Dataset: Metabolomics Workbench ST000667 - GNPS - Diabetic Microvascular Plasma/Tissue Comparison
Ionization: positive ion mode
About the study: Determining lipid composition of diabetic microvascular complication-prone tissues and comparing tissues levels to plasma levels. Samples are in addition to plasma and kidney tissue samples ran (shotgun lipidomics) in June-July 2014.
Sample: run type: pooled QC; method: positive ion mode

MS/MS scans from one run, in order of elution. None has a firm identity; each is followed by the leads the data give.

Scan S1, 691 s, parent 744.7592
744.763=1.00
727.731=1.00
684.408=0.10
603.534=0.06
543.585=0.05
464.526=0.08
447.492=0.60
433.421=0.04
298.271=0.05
C50H98NO2+; most likely C50H94O2 as [M+NH4]+. No structure assigned. (p = 0.79).
Ranked candidates for C50H94O2 [M+NH4]+: dotriacontyl (9Z,12Z,15Z)-octadeca-9,12,15-trienoate, CCC=CCC=CCC=CCCCCCCCC(=O)OCCCCCCCCCCCCCCCCCCCCCCCCCCCCCCCC: 28%; CCC=CCC=CCC=CCCCCCCCC(=O)OCCCCCCCCCCCCCCCCCCCCCCCCCCCCC(C)CC: 8%; CCC=CCC=CCC=CCCCCCCCC(=O)OCCCCCCCCCCCCCCCCCCCCCCCCCCCCCC(C)C: 7%; other: 57%
Fragment ions: 744.763 C50H98NO2+ (precursor); 727.731 C50H95O2+ (NH3 lost); 543.585 C39H75+; 447.492 C32H63+

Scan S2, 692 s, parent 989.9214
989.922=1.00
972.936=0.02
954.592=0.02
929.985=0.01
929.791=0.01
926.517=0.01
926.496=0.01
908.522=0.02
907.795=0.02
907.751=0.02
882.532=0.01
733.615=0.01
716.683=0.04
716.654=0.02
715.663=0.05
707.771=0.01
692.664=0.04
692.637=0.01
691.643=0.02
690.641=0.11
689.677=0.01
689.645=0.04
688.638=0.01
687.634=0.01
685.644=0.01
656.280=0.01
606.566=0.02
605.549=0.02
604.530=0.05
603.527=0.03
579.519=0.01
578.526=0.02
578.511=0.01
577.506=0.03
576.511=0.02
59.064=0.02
Ion formula probably C62H121N2O6+. This ion alone may not settle the call. (p = 0.75).
Fragment ions: 989.922 C62H121N2O6+ (precursor); 716.683 C46H88N2O3+•; 716.654 C46H86NO4+; 715.663 C47H87O4+; 707.771 C47H99N2O+; 690.641 C44H84NO4+; 689.677 C46H89O3+; 685.644 C41H85N2O5+; 604.530 C38H70NO4+; 603.527 C38H69NO4+•; 577.506 C36H67NO4+•

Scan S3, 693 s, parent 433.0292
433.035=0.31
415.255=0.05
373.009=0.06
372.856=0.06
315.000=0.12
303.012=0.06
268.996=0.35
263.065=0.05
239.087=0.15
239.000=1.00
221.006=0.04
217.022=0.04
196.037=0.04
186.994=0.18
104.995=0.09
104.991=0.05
Ranked ion formulas (unconfirmed): C11H16N4NaO9P2+ 0.11. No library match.

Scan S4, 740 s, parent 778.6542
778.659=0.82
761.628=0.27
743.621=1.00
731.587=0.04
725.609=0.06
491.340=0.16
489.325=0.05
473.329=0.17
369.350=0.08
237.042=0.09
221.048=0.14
Precursor loses NH3 to 761.628, H2O + NH3 to 743.621. Formula: undetermined. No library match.

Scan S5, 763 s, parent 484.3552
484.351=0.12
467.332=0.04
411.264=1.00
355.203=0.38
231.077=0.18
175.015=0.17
Ranked ion formulas (unconfirmed): C27H51NO4P+ 0.75; C29H46N3O3+ 0.10. If C27H51NO4P+: fragments: 467.332 C27H48O4P+, 411.264 C23H40O4P+, 355.203 C19H32O4P+, 231.077 C10H16O4P+, 175.015 C6H8O4P+. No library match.

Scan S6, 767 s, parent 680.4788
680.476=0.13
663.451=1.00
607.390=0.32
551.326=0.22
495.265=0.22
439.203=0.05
[M+NH4]+ of C42H63O4P; probably Tris(2,4-di-tert-butylphenyl)phosphate, CC(C)(C)c1ccc(OP(=O)(Oc2ccc(C(C)(C)C)cc2C(C)(C)C)Oc2ccc(C(C)(C)C)cc2C(C)(C)C)c(C(C)(C)C)c1 or a near isomer. Likely class: Organic phosphoric acids and derivatives. (p = 0.78).
Ranked candidates for C42H63O4P [M+NH4]+: Tris(2,4-di-tert-butylphenyl)phosphate, CC(C)(C)c1ccc(OP(=O)(Oc2ccc(C(C)(C)C)cc2C(C)(C)C)Oc2ccc(C(C)(C)C)cc2C(C)(C)C)c(C(C)(C)C)c1: 36%; tris(3,5-ditert-butylphenyl) phosphate, CC(C)(C)c1cc(OP(=O)(Oc2cc(C(C)(C)C)cc(C(C)(C)C)c2)Oc2cc(C(C)(C)C)cc(C(C)(C)C)c2)cc(C(C)(C)C)c1: 4%; other: 60%
Fragment ions: 680.476 C42H67NO4P+ (precursor); 663.451 C42H64O4P+ (NH3 lost); 607.390 C38H56O4P+ (C4H11N lost); 551.326 C34H48O4P+ (C8H19N lost); 495.265 C30H40O4P+ (C12H27N lost); 439.203 C26H32O4P+

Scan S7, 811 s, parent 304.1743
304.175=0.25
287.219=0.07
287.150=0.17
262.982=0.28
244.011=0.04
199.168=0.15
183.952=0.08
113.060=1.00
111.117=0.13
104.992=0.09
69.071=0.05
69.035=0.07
Small ions: 111.117 C8H15+. Ranked ion formulas (unconfirmed): C14H26NO6+ 0.25. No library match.

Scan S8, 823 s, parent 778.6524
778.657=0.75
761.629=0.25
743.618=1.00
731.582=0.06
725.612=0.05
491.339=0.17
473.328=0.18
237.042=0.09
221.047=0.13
Precursor loses NH3 to 761.629, H2O + NH3 to 743.618. Formula: undetermined. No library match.

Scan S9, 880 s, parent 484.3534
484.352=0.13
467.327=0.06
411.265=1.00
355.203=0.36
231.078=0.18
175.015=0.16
Ranked ion formulas (unconfirmed): C29H46N3O3+ 0.78. Top candidate: [M+H]+ of C29H45N3O3. If C29H46N3O3+: fragments: 467.327 C29H43N2O3+, 411.265 C25H35N2O3+, 355.203 C21H27N2O3+, 231.078 C12H11N2O3+. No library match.

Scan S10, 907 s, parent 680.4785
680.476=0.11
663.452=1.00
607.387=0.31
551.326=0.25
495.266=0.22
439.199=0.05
[M+NH4]+ of C42H63O4P; probably Tris(2,4-di-tert-butylphenyl)phosphate, CC(C)(C)c1ccc(OP(=O)(Oc2ccc(C(C)(C)C)cc2C(C)(C)C)Oc2ccc(C(C)(C)C)cc2C(C)(C)C)c(C(C)(C)C)c1 or a near isomer. Likely class: Organic phosphoric acids and derivatives. (p = 0.78).
Ranked candidates for C42H63O4P [M+NH4]+: Tris(2,4-di-tert-butylphenyl)phosphate, CC(C)(C)c1ccc(OP(=O)(Oc2ccc(C(C)(C)C)cc2C(C)(C)C)Oc2ccc(C(C)(C)C)cc2C(C)(C)C)c(C(C)(C)C)c1: 36%; tris(3,5-ditert-butylphenyl) phosphate, CC(C)(C)c1cc(OP(=O)(Oc2cc(C(C)(C)C)cc(C(C)(C)C)c2)Oc2cc(C(C)(C)C)cc(C(C)(C)C)c2)cc(C(C)(C)C)c1: 4%; other: 60%
Fragment ions: 680.476 C42H67NO4P+ (precursor); 663.452 C42H64O4P+ (NH3 lost); 551.326 C34H48O4P+ (C8H19N lost); 495.266 C30H40O4P+ (C12H27N lost)

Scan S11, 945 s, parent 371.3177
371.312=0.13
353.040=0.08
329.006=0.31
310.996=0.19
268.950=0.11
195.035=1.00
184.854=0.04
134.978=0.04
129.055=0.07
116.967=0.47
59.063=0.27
Ion formula probably C22H43O4+. The call may need more than this one scan. Much of the strong signal is not assigned to this ion.

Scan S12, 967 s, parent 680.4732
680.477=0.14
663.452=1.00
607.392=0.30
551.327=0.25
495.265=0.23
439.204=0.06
Ranked ion formulas (unconfirmed): C35H72NO7P2+ 0.13. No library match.

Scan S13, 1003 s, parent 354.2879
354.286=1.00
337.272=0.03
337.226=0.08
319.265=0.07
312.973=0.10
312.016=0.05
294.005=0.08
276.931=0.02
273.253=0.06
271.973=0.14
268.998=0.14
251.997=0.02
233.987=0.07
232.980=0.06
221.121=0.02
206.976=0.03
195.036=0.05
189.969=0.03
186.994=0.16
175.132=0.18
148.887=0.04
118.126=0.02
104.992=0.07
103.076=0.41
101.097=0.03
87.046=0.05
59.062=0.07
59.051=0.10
Small ions: 103.076 C5H11O2+, 101.097 C6H13O+. Formula: undetermined. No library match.

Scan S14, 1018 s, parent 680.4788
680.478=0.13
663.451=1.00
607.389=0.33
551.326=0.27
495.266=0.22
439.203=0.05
[M+NH4]+ of C42H63O4P; probably Tris(2,4-di-tert-butylphenyl)phosphate, CC(C)(C)c1ccc(OP(=O)(Oc2ccc(C(C)(C)C)cc2C(C)(C)C)Oc2ccc(C(C)(C)C)cc2C(C)(C)C)c(C(C)(C)C)c1 or a near isomer. Likely class: Organic phosphoric acids and derivatives. (p = 0.78).
Ranked candidates for C42H63O4P [M+NH4]+: Tris(2,4-di-tert-butylphenyl)phosphate, CC(C)(C)c1ccc(OP(=O)(Oc2ccc(C(C)(C)C)cc2C(C)(C)C)Oc2ccc(C(C)(C)C)cc2C(C)(C)C)c(C(C)(C)C)c1: 36%; tris(3,5-ditert-butylphenyl) phosphate, CC(C)(C)c1cc(OP(=O)(Oc2cc(C(C)(C)C)cc(C(C)(C)C)c2)Oc2cc(C(C)(C)C)cc(C(C)(C)C)c2)cc(C(C)(C)C)c1: 4%; other: 60%
Fragment ions: 680.478 C42H67NO4P+ (precursor); 663.451 C42H64O4P+ (NH3 lost); 607.389 C38H56O4P+ (C4H11N lost); 551.326 C34H48O4P+ (C8H19N lost); 495.266 C30H40O4P+ (C12H27N lost); 439.203 C26H32O4P+

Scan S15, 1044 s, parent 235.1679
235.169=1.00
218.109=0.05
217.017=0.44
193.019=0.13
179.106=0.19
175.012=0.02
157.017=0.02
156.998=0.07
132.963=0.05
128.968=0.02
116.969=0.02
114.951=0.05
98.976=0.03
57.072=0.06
C15H23O2+; most likely C15H22O2 as [M+H]+. No structure assigned.

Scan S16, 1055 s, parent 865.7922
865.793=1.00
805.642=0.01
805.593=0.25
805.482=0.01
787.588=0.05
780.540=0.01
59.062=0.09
Ion formula probably C53H105N2O6+. This ion alone may not settle the call.
